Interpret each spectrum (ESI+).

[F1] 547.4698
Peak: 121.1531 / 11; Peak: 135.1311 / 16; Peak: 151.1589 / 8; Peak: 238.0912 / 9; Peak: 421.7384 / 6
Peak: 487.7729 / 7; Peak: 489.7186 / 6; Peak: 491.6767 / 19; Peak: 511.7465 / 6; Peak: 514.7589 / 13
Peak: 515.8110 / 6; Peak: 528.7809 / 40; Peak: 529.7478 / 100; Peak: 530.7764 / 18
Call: The ion is C35H63O4+. This scan alone may not settle the call. tR 3907 s.

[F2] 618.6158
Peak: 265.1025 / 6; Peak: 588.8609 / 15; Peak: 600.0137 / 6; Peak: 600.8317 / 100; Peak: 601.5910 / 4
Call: The ion is C41H80NO2+. This scan alone may not settle the call. Some main peaks are unassigned, so the spectrum may be mixed. tR 3908 s.

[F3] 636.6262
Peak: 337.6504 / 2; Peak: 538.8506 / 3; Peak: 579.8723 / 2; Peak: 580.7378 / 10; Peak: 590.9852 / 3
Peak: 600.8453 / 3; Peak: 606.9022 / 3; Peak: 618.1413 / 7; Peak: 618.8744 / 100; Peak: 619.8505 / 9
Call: Tentative composition C41H82NO3+. This scan alone may not settle the call. tR 3909 s.

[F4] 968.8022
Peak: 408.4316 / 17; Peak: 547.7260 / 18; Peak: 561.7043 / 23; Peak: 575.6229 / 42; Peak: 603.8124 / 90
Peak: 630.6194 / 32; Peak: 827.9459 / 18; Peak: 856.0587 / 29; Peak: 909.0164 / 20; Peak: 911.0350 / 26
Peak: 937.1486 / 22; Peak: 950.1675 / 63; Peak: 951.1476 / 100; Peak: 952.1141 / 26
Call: Tentative composition C57H111NO8P+. This scan alone may not settle the call. tR 3911 s.

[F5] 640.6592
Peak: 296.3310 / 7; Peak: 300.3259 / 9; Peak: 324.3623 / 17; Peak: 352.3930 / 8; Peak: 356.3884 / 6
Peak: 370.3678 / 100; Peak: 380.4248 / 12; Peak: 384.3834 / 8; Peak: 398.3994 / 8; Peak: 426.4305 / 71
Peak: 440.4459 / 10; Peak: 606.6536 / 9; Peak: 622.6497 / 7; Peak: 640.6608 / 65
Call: Tentative composition C41H86NO3+. (p = 0.81). tR 3913 s.
Assigned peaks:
296.3310 = C20H42N+
300.3259 = C19H42NO+
324.3623 = C22H46N+
352.3930 = C24H50N+
356.3884 = C23H50NO+
370.3678 = C23H48NO2+
380.4248 = C26H54N+
384.3834 = C24H50NO2+
398.3994 = C25H52NO2+
426.4305 = C27H56NO2+
440.4459 = C28H58NO2+
622.6497 = C41H84NO2+ (H2O lost)
640.6608 = C41H86NO3+ (precursor)

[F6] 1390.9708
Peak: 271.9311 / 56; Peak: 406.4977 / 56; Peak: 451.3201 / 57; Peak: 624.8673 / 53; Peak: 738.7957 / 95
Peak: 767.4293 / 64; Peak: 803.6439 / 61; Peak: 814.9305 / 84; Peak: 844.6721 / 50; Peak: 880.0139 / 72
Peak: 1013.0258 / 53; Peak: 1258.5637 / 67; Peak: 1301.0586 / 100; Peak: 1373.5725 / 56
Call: Tentative composition C75H142NO17P2+. This ion alone may not settle the call. Some main peaks are unassigned, so the spectrum may be mixed. tR 3916 s.

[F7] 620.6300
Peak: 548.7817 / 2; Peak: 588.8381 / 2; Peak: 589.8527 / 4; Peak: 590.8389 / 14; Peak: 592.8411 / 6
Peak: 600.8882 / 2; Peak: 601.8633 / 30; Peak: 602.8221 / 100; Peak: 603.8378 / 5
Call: Reads as inorganic or metal-containing ion. This scan alone may not settle the call. (p = 0.78). tR 3917 s.

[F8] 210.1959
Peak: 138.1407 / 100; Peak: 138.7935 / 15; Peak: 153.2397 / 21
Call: Likely formula C12H23N3 ([M+H]+, ion C12H24N3+). This scan alone may not settle the call. (p = 0.79). tR 3919 s.

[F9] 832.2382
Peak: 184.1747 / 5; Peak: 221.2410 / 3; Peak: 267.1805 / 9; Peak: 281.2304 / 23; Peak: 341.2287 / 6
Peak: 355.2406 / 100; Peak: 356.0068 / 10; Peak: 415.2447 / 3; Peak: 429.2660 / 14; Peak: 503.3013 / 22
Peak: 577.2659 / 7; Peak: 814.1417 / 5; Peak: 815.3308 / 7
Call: Reads as siloxane background ion. This scan alone may not settle the call. (p = 0.93). tR 3922 s.

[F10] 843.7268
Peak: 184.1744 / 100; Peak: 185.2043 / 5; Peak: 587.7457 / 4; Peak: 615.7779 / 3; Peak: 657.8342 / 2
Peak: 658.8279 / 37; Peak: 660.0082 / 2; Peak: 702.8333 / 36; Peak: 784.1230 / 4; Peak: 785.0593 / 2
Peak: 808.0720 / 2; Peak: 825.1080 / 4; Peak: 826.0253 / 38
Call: Tentative composition C49H100N2O6P+. This scan alone may not settle the call. Some main peaks are unassigned, so the spectrum may be mixed. tR 3925 s.

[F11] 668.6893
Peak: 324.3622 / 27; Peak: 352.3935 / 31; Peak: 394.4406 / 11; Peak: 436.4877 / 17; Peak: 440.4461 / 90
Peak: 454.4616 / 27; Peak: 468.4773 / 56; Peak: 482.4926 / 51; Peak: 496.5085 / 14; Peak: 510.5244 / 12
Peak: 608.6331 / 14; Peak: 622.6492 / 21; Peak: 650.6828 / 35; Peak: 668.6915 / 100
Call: Tentative composition C43H90NO3+. (p = 0.63). tR 3925 s.
Assigned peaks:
324.3622 = C22H46N+
352.3935 = C24H50N+
394.4406 = C27H56N+
436.4877 = C30H62N+
440.4461 = C28H58NO2+
454.4616 = C29H60NO2+
468.4773 = C30H62NO2+
482.4926 = C31H64NO2+
496.5085 = C32H66NO2+
510.5244 = C33H68NO2+
608.6331 = C40H82NO2+ (C3H8O lost)
622.6492 = C41H84NO2+ (C2H6O lost)
650.6828 = C43H88NO2+ (H2O lost)
668.6915 = C43H90NO3+ (precursor)

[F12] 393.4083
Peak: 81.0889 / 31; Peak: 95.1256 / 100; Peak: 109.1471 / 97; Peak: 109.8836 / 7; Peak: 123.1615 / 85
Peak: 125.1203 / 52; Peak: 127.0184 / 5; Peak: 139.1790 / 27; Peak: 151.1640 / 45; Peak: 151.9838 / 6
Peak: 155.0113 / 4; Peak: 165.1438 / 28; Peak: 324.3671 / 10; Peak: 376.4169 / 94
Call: The ion is C27H53O+. This scan alone may not settle the call. Some main peaks are unassigned, so the spectrum may be mixed. tR 3926 s.

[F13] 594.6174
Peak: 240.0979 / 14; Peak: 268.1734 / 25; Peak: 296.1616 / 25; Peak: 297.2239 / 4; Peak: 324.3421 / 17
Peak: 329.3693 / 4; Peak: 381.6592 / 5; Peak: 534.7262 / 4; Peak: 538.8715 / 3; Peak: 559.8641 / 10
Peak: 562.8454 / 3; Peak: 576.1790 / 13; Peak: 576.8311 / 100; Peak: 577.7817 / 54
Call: Reads as inorganic or metal-containing ion. This scan alone may not settle the call. (p = 0.77). tR 3928 s.

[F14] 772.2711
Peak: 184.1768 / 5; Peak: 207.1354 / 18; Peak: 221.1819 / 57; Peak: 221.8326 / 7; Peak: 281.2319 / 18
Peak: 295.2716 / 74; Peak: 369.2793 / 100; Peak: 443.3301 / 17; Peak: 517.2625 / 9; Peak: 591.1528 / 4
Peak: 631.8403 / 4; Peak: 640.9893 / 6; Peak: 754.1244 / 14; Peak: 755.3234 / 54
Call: Reads as siloxane background ion. This scan alone may not settle the call. (p = 0.93). tR 3931 s.

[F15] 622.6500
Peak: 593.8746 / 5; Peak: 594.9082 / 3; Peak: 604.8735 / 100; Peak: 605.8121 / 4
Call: Tentative composition C41H84NO2+. This scan alone may not settle the call. tR 3934 s.

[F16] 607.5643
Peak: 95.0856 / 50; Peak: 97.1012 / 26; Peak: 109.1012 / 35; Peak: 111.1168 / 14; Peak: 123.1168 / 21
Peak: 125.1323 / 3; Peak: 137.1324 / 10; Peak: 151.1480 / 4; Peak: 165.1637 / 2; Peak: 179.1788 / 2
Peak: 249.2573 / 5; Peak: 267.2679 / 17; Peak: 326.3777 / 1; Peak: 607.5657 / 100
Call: The ion is C39H75O4+. Likely class: Glycerolipids. (p = 1.00). tR 3934 s.
Assigned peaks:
95.0856 = C7H11+
97.1012 = C7H13+
109.1012 = C8H13+
111.1168 = C8H15+
123.1168 = C9H15+
125.1323 = C9H17+
137.1324 = C10H17+
151.1480 = C11H19+
165.1637 = C12H21+
249.2573 = C18H33+
267.2679 = C18H35O+
607.5657 = C39H75O4+ (precursor)

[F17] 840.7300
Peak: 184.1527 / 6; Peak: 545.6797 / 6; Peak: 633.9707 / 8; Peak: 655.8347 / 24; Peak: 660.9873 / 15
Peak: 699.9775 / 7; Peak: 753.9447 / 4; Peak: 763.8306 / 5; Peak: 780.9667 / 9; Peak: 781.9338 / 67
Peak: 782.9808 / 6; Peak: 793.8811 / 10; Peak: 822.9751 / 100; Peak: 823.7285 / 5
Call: Tentative composition C50H98NO8+. This scan alone may not settle the call. Some main peaks are unassigned, so the spectrum may be mixed. tR 3938 s.

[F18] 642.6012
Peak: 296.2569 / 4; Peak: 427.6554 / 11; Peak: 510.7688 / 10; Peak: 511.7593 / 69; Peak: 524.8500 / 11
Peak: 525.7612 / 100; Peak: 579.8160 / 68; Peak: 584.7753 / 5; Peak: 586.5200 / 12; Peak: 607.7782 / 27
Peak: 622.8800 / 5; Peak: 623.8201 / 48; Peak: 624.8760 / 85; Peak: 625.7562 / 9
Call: Tentative composition C39H80NO5+. Some main peaks are unassigned, so the spectrum may be mixed. tR 3940 s.

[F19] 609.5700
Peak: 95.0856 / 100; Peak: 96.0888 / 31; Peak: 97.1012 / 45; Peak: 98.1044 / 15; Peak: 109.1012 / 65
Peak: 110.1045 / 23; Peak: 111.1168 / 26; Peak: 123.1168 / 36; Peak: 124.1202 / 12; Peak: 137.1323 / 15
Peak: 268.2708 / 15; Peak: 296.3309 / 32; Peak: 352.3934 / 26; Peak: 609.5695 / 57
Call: Tentative composition C39H75O4+. What was isolated is the M+2 isotope of that ion. (p = 0.65). tR 3941 s.

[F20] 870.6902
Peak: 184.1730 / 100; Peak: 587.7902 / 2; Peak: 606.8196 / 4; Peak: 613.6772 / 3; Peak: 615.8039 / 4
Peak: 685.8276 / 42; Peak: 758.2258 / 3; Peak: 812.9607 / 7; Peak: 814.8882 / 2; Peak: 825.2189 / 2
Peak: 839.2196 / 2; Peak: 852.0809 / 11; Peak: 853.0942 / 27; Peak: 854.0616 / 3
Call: Tentative composition C50H97NO8P+. This scan alone may not settle the call. Some main peaks are unassigned, so the spectrum may be mixed. tR 3944 s.

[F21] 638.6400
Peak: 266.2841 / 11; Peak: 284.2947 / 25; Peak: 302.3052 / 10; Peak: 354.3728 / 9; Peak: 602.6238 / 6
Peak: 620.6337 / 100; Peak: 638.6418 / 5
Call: Likely the lipid Cer 41:0;O2 (C41H83NO3, [M+H]+). (p = 0.82). tR 3944 s.
Assigned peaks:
266.2841 = C18H36N+
284.2947 = C18H38NO+
302.3052 = C18H40NO2+
354.3728 = C23H48NO+
602.6238 = C41H80NO+ (2 H2O lost)
620.6337 = C41H82NO2+ (H2O lost)
638.6418 = C41H84NO3+ (precursor)

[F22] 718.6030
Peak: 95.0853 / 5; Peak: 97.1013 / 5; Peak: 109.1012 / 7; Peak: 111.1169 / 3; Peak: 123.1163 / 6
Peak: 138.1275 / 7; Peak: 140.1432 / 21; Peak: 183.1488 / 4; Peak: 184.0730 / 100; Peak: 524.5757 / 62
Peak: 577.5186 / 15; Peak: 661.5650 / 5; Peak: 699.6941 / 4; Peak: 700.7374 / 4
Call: Low-mass fragments fit 140.1432 C9H18N+, 138.1275 C9H16N+, 109.1012 C8H13+, 95.0853 C7H11+. tR 3949 s.

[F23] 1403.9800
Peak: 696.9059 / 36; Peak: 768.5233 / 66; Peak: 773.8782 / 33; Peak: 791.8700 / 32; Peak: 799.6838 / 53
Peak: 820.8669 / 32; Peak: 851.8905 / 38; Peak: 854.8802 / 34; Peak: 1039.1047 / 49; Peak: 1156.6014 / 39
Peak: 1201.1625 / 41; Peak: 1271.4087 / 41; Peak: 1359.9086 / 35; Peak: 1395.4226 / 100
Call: Tentative composition C77H145O17P2+. This ion alone may not settle the call. Some main peaks are unassigned, so the spectrum may be mixed. tR 3949 s.

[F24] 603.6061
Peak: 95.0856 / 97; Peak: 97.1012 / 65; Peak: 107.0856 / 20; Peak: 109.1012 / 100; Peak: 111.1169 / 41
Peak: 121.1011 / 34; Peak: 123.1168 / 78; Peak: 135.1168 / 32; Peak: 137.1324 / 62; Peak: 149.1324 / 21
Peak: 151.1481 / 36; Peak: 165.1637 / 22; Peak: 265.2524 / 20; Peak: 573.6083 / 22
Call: Candidate ion formulas, none certain: C41H79O2+ (score 0.60, explains 92%). Under C41H79O2+: fragments: 265.2524 C18H33O+, 165.1637 C12H21+, 151.1481 C11H19+, 149.1324 C11H17+, 137.1324 C10H17+, 135.1168 C10H15+, 123.1168 C9H15+, 121.1011 C9H13+, 111.1169 C8H15+, 109.1012 C8H13+, 107.0856 C8H11+, 97.1012 C7H13+, 95.0856 C7H11+. tR 3950 s.

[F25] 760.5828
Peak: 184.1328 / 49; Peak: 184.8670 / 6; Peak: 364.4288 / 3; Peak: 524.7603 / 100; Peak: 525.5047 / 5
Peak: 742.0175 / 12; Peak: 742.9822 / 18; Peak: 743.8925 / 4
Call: The ion is C42H83NO8P+. Some main peaks are unassigned, so the spectrum may be mixed. tR 3953 s.

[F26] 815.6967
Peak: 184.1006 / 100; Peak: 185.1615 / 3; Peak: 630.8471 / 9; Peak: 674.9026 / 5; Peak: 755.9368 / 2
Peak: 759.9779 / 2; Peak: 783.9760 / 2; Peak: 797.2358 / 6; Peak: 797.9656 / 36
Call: Tentative composition C47H96N2O6P+. (p = 0.60). tR 3965 s.

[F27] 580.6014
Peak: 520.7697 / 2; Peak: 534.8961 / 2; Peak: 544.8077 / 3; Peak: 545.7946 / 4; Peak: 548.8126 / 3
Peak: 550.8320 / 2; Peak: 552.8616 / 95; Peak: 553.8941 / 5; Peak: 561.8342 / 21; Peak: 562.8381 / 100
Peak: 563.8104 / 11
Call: The ion is C38H78NO2+. This scan alone may not settle the call. tR 3967 s.

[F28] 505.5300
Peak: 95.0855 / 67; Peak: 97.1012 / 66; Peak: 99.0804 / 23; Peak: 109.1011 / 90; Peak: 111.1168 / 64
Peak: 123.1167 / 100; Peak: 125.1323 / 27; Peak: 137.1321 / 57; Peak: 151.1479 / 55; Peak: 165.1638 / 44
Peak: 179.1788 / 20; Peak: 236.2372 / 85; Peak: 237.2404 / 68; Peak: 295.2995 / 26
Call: Likely formula C35H68O ([M+H]+, ion C35H69O+). (p = 0.88). tR 3967 s.
Assigned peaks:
95.0855 = C7H11+
97.1012 = C7H13+
99.0804 = C6H11O+
109.1011 = C8H13+
111.1168 = C8H15+
123.1167 = C9H15+
125.1323 = C9H17+
137.1321 = C10H17+
151.1479 = C11H19+
165.1638 = C12H21+
179.1788 = C13H23+
295.2995 = C20H39O+
Ranked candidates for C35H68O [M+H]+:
pentatriacont-26-en-2-one, CCCCCCCCC=CCCCCCCCCCCCCCCCCCCCCCCCC(C)=O: 7%
pentatriacont-9-en-18-one, CCCCCCCCC=CCCCCCCCC(=O)CCCCCCCCCCCCCCCCC: 6%
not listed: 87%

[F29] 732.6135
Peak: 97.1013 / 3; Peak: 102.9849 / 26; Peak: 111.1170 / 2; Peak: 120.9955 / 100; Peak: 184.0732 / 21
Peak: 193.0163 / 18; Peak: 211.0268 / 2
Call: Tentative composition C42H86NO6S+. (p = 0.68). tR 3968 s.
Assigned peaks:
102.9849 = C3H3O2S+
120.9955 = C3H5O3S+
193.0163 = C6H9O5S+
Ranked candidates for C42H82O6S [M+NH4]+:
octadecyl 3-(3-octadecoxy-3-oxopropyl)sulfonylpropanoate, CCCCCCCCCCCCCCCCCCOC(=O)CCS(=O)(=O)CCC(=O)OCCCCCCCCCCCCCCCCCC: 24%
not listed: 76%

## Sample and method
Organism or sample type: Homo sapiens
Instrument: LTQ Orbitrap Velos
Run details: time: 36 h; method: lipidomics LC-MS/MS positive mode, HSS T3 column, LTQ Orbitrap Velos; treatment: mock infection; material: primary human airway epithelial cells
Study: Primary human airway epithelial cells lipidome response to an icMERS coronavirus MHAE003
